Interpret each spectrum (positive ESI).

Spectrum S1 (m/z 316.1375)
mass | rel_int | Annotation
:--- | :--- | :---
316.136 | 596 | C12H23NNaO7+ (precursor)
298.134 | 108 | 
296.109 | 87 | 
280.117 | 70 | 
250.108 | 130 | 
236.130 | 173 | 
218.115 | 90 | 
202.065 | 112 | 
201.063 | 212 | 
196.093 | 433 | C8H15NNaO3+ (loss of C4H8O4)
195.112 | 84 | 
183.067 | 67 | C9H11O4+ (loss of C3H12NNaO3)
174.990 | 162 | 
165.057 | 111 | 
162.092 | 75 | C10H12NO+ (loss of C2H11NaO6)
157.084 | 150 | C6H14NaO3+ (loss of C6H9NO4)
156.983 | 282 | 
155.120 | 79 | 
154.085 | 75 | 
154.048 | 85 | 
150.063 | 135 | 
149.060 | 999 | C9H9O2+ (loss of C3H14NNaO5)
143.031 | 226 | C4H8NaO4+ (loss of C8H15NO3)
138.971 | 69 | 
137.107 | 72 | 
132.102 | 82 | C6H14NO2+ (loss of C6H9NaO5)
123.046 | 138 | C7H7O2+ (loss of C5H16NNaO5)
105.035 | 449 | C7H5O+
What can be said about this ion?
C12H23NNaO7+; most likely C12H23NO7 as [M+Na]+. No structure assigned. This ion alone may not settle the call. (p = 0.88). RT 23 s.

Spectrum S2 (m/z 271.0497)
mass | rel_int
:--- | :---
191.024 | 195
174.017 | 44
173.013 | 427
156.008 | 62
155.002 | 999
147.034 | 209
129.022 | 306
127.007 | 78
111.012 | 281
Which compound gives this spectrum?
Ranked ion formulas (unconfirmed): C9H11N4O4S+ (83% of fragment height). RT 29 s.

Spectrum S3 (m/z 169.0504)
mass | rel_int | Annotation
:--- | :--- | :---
154.026 | 53 | 
142.059 | 45 | 
141.056 | 410 | C7H9O3+ (loss of CO)
126.032 | 276 | 
111.008 | 999 | C5H3O3+ (loss of C3H6O)
84.960 | 261 | 
68.997 | 123 | C3HO2+ (loss of C5H8O2)
Which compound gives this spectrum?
Tentatively 2,6-Dimethoxyquinone, COC1=CC(=O)C=C(OC)C1=O (C8H8O4, [M+H]+). Likely class: Organooxygen compounds. (p = 0.60). RT 119 s.
Possible structures for C8H8O4 [M+H]+ (probability): 2,6-Dimethoxyquinone, COC1=CC(=O)C=C(OC)C1=O, p=0.60; 2,5-Dimethoxy-1,4-benzoquinone, COC1=CC(=O)C(OC)=CC1=O, p=0.14; 4,5-dimethoxycyclohexa-3,5-diene-1,2-dione, COC1=CC(=O)C(=O)C=C1OC, p=0.05; 3,5-dimethoxycyclohexa-3,5-diene-1,2-dione, COC1=CC(=O)C(=O)C(OC)=C1, p=0.04; something else, p=0.17

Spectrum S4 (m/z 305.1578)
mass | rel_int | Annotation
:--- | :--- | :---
305.157 | 999 | C12H26NaO7+ (precursor)
242.095 | 7 | 
153.071 | 8 | 
138.064 | 20 | 
137.060 | 165 | C8H9O2+ (loss of C4H17NaO5)
122.037 | 18 | 
105.037 | 7 | 
84.964 | 7 | 
Annotation?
Likely Hexaethylene glycol, OCCOCCOCCOCCOCCOCCO (C12H26O7, [M+Na]+). This ion alone may not settle the call. (p = 0.76). RT 135 s.

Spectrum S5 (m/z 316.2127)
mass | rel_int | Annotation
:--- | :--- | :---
316.212 | 150 | C16H30NO5+ (precursor)
314.168 | 58 | 
263.089 | 67 | 
252.142 | 51 | 
197.083 | 53 | 
182.060 | 53 | 
181.092 | 50 | 
173.061 | 87 | C11H9O2+ (loss of C5H21NO3)
170.060 | 61 | 
155.033 | 64 | C7H7O4+ (loss of C9H23NO)
150.066 | 69 | 
149.061 | 999 | C9H9O2+ (loss of C7H21NO3)
128.107 | 95 | C7H14NO+ (loss of C9H16O4)
123.119 | 488 | C9H15+ (loss of C7H15NO5)
115.040 | 201 | C5H7O3+
105.034 | 551 | C7H5O+
103.095 | 80 | 
102.092 | 914 | C5H12NO+
84.080 | 83 | C5H10N+
What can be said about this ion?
C16H30NO5+; most likely C16H29NO5 as [M+H]+. No structure assigned. Likely class: Fatty Acyls. (p = 0.87). RT 150 s.
Possible structures for C16H29NO5 [M+H]+ (probability): COC(=O)CCC(=O)OCCN1C(C)(C)CC(O)CC1(C)C, p=0.21; COC(=O)CCC(=O)OC1CC(C)(C)N(CCO)C(C)(C)C1 (in silico), p=0.06; something else, p=0.73

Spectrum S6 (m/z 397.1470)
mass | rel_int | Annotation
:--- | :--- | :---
397.148 | 999 | C17H26NaO9+ (precursor)
381.247 | 72 | 
379.181 | 52 | 
235.094 | 422 | C11H16NaO4+ (loss of C6H10O5)
234.087 | 497 | 
220.077 | 52 | 
219.066 | 52 | 
185.044 | 79 | 
167.068 | 122 | C7H12NaO3+
115.959 | 67 | 
What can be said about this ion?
Tentatively Dihydrosyringin, COc1cc(CCCO)cc(OC)c1OC1OC(CO)C(O)C(O)C1O or a related isomer (C17H26O9, [M+Na]+). Likely class: Organooxygen compounds. (p = 0.52). RT 154 s.
Possible structures for C17H26O9 [M+Na]+ (probability): Dihydrosyringin, COc1cc(CCCO)cc(OC)c1OC1OC(CO)C(O)C(O)C1O, p=0.52; something else, p=0.48

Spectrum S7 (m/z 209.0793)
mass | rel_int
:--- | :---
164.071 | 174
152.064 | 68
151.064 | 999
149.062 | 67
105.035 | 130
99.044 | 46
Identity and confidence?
Ion formula C9H14NaO4+; adduct and structure open. This ion alone may not settle the call. Much of the strong signal is not assigned to this ion. RT 164 s.

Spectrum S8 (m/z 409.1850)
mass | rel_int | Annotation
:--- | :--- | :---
409.185 | 999 | C19H30NaO8+ (precursor)
407.193 | 28 | 
391.195 | 41 | 
349.111 | 26 | 
268.083 | 42 | 
239.129 | 27 | C13H19O4+ (loss of C6H11NaO4)
238.109 | 23 | 
237.110 | 125 | 
227.065 | 22 | 
223.027 | 25 | C10H7O6+ (loss of C9H23NaO2)
203.053 | 26 | C6H12NaO6+
187.077 | 26 | C12H11O2+
184.072 | 23 | 
161.065 | 26 | 
124.038 | 61 | 
What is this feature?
C19H30NaO8+; most likely C19H30O8 as [M+Na]+. No structure assigned. This scan alone may not settle the call. (p = 0.88). RT 170 s.

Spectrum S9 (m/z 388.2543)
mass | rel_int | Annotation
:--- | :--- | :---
235.135 | 82 | 
221.143 | 112 | 
212.172 | 72 | 
184.098 | 69 | C9H14NO3+
181.132 | 70 | 
178.117 | 82 | 
177.113 | 218 | C8H17O4+
174.112 | 299 | C8H16NO3+
174.089 | 70 | 
169.053 | 97 | 
149.065 | 75 | 
133.086 | 999 | C6H13O3+
95.086 | 74 | C7H11+
89.061 | 850 | C4H9O2+
What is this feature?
Ion formula C16H38NO9+; adduct and structure open. Likely class: Organooxygen compounds. This scan alone may not settle the call. (p = 0.98). RT 173 s.

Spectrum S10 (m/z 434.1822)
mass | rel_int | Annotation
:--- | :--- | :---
305.100 | 51 | C16H17O6+ (loss of C6H11NO2)
304.090 | 148 | 
303.088 | 775 | C16H15O6+ (loss of C6H13NO2)
285.079 | 49 | 
251.127 | 109 | C14H19O4+ (loss of C8H9NO4)
233.075 | 43 | 
217.085 | 41 | C13H13O3+
207.068 | 65 | 
193.051 | 175 | C10H9O4+
181.051 | 142 | C9H9O4+
165.053 | 75 | C9H9O3+
163.041 | 79 | 
153.056 | 48 | C8H9O3+
152.042 | 72 | 
151.040 | 999 | C8H7O3+
147.045 | 156 | C9H7O2+
139.040 | 78 | C7H7O3+
123.045 | 208 | C7H7O2+
Which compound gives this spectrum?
Tentative composition C22H28NO8+. (p = 0.66). RT 178 s.

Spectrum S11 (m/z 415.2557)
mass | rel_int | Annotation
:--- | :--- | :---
413.267 | 42 | 
413.218 | 67 | 
255.175 | 54 | 
233.079 | 61 | 
216.124 | 98 | 
211.143 | 45 | 
202.108 | 212 | 
177.113 | 164 | C8H17O4+
133.087 | 886 | C6H13O3+
123.118 | 78 | C9H15+
90.065 | 47 | 
89.060 | 999 | C4H9O2+
87.045 | 72 | C4H7O2+
What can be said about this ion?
Likely Nonaethylene glycol, OCCOCCOCCOCCOCCOCCOCCOCCOCCO (C18H38O10, [M+H]+). Likely class: Organooxygen compounds. (p = 0.82). RT 181 s.
Possible structures for C18H38O10 [M+H]+ (probability): Nonaethylene glycol, OCCOCCOCCOCCOCCOCCOCCOCCOCCO, p=0.82; something else, p=0.18

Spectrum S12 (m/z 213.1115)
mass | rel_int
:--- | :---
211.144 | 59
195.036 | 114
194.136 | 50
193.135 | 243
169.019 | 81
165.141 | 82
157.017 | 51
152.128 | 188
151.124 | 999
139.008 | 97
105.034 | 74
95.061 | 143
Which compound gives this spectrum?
Fragments with one fitting formula: 95.061 C5H7N2+. RT 185 s.

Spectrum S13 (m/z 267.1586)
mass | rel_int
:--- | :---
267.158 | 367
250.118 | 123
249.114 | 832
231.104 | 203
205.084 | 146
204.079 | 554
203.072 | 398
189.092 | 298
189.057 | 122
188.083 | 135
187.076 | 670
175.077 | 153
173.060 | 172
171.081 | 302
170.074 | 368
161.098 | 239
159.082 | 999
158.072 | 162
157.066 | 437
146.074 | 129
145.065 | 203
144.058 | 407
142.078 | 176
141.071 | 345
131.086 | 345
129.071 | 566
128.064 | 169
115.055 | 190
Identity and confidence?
Tentative composition C15H23O4+. This scan alone may not settle the call. RT 189 s.

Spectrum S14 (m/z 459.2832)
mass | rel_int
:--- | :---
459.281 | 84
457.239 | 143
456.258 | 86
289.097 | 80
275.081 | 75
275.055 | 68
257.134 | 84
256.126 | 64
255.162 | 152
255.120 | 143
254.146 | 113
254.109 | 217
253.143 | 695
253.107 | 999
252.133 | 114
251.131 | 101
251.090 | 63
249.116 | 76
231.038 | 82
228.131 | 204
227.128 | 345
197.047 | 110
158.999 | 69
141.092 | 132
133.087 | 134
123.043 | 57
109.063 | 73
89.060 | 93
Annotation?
Tentative composition C20H43O11+. This scan alone may not settle the call. Much of the strong signal is not assigned to this ion. RT 190 s.

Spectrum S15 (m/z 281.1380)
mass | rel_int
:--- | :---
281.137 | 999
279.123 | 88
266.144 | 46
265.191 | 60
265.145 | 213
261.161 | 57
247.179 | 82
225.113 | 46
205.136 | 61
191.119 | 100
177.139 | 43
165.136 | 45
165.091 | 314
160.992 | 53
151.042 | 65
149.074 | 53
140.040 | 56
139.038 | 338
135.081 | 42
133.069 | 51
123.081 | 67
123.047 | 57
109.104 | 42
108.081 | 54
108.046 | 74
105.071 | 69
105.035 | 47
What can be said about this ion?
Tentative composition C15H21O5+. RT 194 s.

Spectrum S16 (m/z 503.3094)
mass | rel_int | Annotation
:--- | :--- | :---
337.107 | 46 | 
317.107 | 71 | C10H21O11+ (loss of C12H26O)
307.157 | 65 | 
292.124 | 43 | 
291.124 | 154 | 
281.138 | 121 | 
268.165 | 43 | 
267.159 | 599 | C15H23O4+
265.143 | 212 | C15H21O4+
265.107 | 296 | C14H17O5+
264.128 | 51 | 
261.107 | 152 | 
243.130 | 52 | 
216.125 | 48 | 
181.049 | 61 | C9H9O4+
177.115 | 272 | 
177.020 | 42 | C9H5O4+
167.068 | 48 | 
134.092 | 80 | 
133.087 | 999 | C6H13O3+
90.063 | 83 | 
89.061 | 891 | C4H9O2+
87.046 | 98 | C4H7O2+
What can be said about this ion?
Likely undecaethylene glycol, OCCOCCOCCOCCOCCOCCOCCOCCOCCOCCOCCO (C22H46O12, [M+H]+). Likely class: Organooxygen compounds. (p = 0.90). RT 194 s.
Possible structures for C22H46O12 [M+H]+ (probability): undecaethylene glycol, OCCOCCOCCOCCOCCOCCOCCOCCOCCOCCOCCO, p=0.90; something else, p=0.10

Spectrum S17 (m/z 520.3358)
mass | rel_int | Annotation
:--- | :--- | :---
518.280 | 46 | 
517.250 | 51 | 
295.153 | 42 | 
292.123 | 48 | 
291.123 | 197 | 
283.152 | 114 | 
282.144 | 65 | 
281.139 | 926 | C15H21O5+
281.100 | 58 | 
279.126 | 168 | 
275.092 | 133 | 
268.162 | 85 | 
267.159 | 999 | C15H23O4+
267.125 | 45 | C14H19O5+
265.143 | 132 | C15H21O4+
265.107 | 241 | C14H17O5+
251.129 | 52 | C14H19O4+
237.113 | 40 | C13H17O4+
219.104 | 56 | 
177.113 | 77 | C8H17O4+
165.091 | 62 | C10H13O2+
139.034 | 64 | 
133.087 | 272 | C6H13O3+
123.045 | 56 | C7H7O2+
89.060 | 314 | C4H9O2+
Identity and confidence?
Tentatively undecaethylene glycol, OCCOCCOCCOCCOCCOCCOCCOCCOCCOCCOCCO or a related isomer (C22H46O12, [M+NH4]+). (p = 0.56). RT 195 s.
Possible structures for C22H46O12 [M+NH4]+ (probability): undecaethylene glycol, OCCOCCOCCOCCOCCOCCOCCOCCOCCOCCOCCO, p=0.21; something else, p=0.79

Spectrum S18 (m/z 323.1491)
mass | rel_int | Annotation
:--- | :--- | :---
323.150 | 999 | C17H23O6+ (precursor)
321.175 | 38 | 
321.136 | 86 | 
307.207 | 18 | 
307.148 | 37 | 
306.137 | 65 | 
305.184 | 24 | 
305.139 | 384 | C17H21O5+ (loss of H2O)
303.205 | 27 | 
261.145 | 25 | 
259.091 | 18 | 
233.116 | 18 | C14H17O3+ (loss of C3H6O3)
231.099 | 18 | C14H15O3+ (loss of C3H8O3)
225.127 | 24 | C16H17O+ (loss of CH6O5)
221.168 | 20 | 
215.023 | 19 | 
208.084 | 20 | 
189.102 | 25 | 
181.051 | 18 | C9H9O4+ (loss of C8H14O2)
179.120 | 30 | 
165.055 | 21 | C9H9O3+ (loss of C8H14O3)
161.095 | 17 | C11H13O+ (loss of C6H10O5)
160.994 | 20 | 
160.111 | 17 | 
151.039 | 20 | C8H7O3+ (loss of C9H16O3)
149.070 | 18 | 
108.088 | 22 | 
70.070 | 17 | 
Annotation?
Tentative composition C17H23O6+. The call may need more than this one scan. (p = 0.63). RT 197 s.

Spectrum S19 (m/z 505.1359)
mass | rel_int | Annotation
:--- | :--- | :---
505.134 | 904 | C22H26NaO12+ (precursor)
503.266 | 101 | 
503.217 | 55 | 
502.255 | 57 | 
365.086 | 114 | 
307.153 | 57 | 
295.161 | 53 | 
293.143 | 90 | 
285.139 | 56 | 
283.157 | 84 | C15H23O5+
283.071 | 64 | 
281.138 | 73 | 
278.120 | 75 | 
277.107 | 98 | 
267.159 | 999 | 
265.144 | 485 | 
263.129 | 106 | 
262.117 | 69 | 
261.111 | 259 | 
249.113 | 59 | C14H17O4+
237.109 | 55 | C11H18NaO4+
220.036 | 54 | 
183.067 | 97 | C9H11O4+
182.052 | 57 | 
181.050 | 111 | C9H9O4+
165.092 | 54 | C10H13O2+
162.030 | 56 | 
135.084 | 52 | 
Identity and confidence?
Tentatively 4-Hydroxy-2-methoxyphenol 1-O-(6-O-syringoyl)glucoside, COc1cc(O)ccc1OC1OC(COC(=O)c2cc(OC)c(O)c(OC)c2)C(O)C(O)C1O or a related isomer (C22H26O12, [M+Na]+). Likely class: Tannins. This scan alone may not settle the call. (p = 0.51). RT 201 s.
Possible structures for C22H26O12 [M+Na]+ (probability): COc1cc(OC2OC(COC(=O)c3cc(OC)c(O)c(OC)c3)C(O)C(O)C2O)ccc1O, p=0.22; 4-Hydroxy-2-methoxyphenol 1-O-(6-O-syringoyl)glucoside, COc1cc(O)ccc1OC1OC(COC(=O)c2cc(OC)c(O)c(OC)c2)C(O)C(O)C1O, p=0.20; something else, p=0.58

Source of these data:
Species: Homo sapiens
Acquired on: maXis
Study design: Pregnant participants took a probiotic supplement intended to promote a vaginal microbiome associated with lower risk of spontaneous preterm birth. Vaginal swabs, rectal swabs and urine were collected before and after supplementation and profiled by untargeted LC-MS/MS.
Preparation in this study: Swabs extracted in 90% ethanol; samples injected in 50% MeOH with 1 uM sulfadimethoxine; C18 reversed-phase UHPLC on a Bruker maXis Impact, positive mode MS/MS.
This injection: material: rectal swab; method: C18 RP-UHPLC, positive, Bruker maXis Impact; clinical group: pregnant; treatment: after probiotic supplement
Dataset: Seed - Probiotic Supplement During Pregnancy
